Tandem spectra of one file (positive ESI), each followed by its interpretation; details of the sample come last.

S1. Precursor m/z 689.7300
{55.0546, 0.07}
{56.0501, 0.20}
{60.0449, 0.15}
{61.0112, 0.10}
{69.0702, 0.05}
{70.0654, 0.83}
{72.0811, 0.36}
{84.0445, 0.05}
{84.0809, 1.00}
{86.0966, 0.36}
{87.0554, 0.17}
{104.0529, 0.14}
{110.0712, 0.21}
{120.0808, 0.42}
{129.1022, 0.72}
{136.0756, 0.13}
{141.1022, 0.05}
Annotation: Low-mass fragments fit 136.0756 C8H10NO+, 129.1022 C6H13N2O+, 120.0808 C8H10N+, 110.0712 C5H8N3+, 87.0554 C3H7N2O+, 86.0966 C5H12N+, 84.0809 C5H10N+, 84.0445 C4H6NO+, 72.0811 C4H10N+, 70.0654 C4H8N+, 69.0702 C5H9+, 60.0449 C2H6NO+, 56.0501 C3H6N+, 55.0546 C4H7+. Possible markers: 120.0808 (phenylalanine immonium), 110.0712 (histidine immonium), 86.0966 (leucine or isoleucine immonium). Ranked ion formulas (unconfirmed): C46H93N2O+, score 0.28. tR 4.2 min.

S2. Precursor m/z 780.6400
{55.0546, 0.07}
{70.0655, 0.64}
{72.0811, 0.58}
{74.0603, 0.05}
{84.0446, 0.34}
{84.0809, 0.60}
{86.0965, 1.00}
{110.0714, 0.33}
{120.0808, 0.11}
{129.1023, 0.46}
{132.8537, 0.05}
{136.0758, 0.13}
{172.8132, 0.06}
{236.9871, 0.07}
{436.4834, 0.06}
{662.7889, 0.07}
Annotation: Low-mass fragments fit 136.0758 C8H10NO+, 129.1023 C6H13N2O+, 120.0808 C8H10N+, 110.0714 C5H8N3+, 86.0965 C5H12N+, 84.0809 C5H10N+, 84.0446 C4H6NO+, 74.0603 C3H8NO+, 72.0811 C4H10N+, 70.0655 C4H8N+, 55.0546 C4H7+. Possible markers: 110.0714 (histidine immonium), 86.0965 (leucine or isoleucine immonium), 84.0809 (lysine or pipecolate immonium). tR 4.4 min.

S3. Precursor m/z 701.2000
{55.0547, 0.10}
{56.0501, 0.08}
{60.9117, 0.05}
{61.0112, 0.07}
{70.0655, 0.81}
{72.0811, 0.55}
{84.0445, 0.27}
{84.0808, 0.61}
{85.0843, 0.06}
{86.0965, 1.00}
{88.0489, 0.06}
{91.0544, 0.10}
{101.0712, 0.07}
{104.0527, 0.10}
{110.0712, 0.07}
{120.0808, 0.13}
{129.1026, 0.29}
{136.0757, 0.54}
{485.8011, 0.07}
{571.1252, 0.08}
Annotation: Low-mass fragments fit 136.0757 C8H10NO+, 129.1026 C6H13N2O+, 120.0808 C8H10N+, 110.0712 C5H8N3+, 101.0712 C4H9N2O+, 91.0544 C7H7+, 86.0965 C5H12N+, 84.0808 C5H10N+, 84.0445 C4H6NO+, 72.0811 C4H10N+, 70.0655 C4H8N+, 56.0501 C3H6N+, 55.0547 C4H7+. Possible markers: 136.0757 (tyrosine immonium), 86.0965 (leucine or isoleucine immonium), 84.0808 (lysine or pipecolate immonium). Ranked ion formulas (unconfirmed): C24H37N4O20+, score 0.13. tR 4.3 min.

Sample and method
Source: Mus musculus
Acquired on: Q Exactive
Sex: female
Extract: methanol-water (1:1)
Method: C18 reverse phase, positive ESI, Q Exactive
Material: vagina
Data set: ABX 3D Mouse Plates 17-21
MassIVE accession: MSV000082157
